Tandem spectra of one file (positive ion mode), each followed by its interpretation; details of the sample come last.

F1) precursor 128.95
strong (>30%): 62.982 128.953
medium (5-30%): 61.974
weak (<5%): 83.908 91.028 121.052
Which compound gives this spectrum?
Likely inorganic or metal-containing ion. Eluted at 13.3 min.

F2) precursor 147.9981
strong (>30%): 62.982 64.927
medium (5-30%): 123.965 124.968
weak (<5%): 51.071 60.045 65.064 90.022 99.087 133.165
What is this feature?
Likely inorganic or metal-containing ion. Eluted at 13.3 min.

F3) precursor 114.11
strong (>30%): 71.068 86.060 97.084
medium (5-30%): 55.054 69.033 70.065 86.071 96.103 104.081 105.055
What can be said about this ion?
No confident match or formula. Eluted at 13.4 min.

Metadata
Species: Homo sapiens
Instrument: Q Exactive
Preparation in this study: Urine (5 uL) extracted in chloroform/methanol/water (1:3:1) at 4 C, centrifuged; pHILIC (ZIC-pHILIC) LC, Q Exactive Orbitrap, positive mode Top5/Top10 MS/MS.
Material: urine
Clinical group: resistant hypertension patients
Smoking: ExSmoker
Extract: chloroform/methanol/water (1:3:1)
Method: pHILIC, Q Exactive, positive mode MS/MS
Project: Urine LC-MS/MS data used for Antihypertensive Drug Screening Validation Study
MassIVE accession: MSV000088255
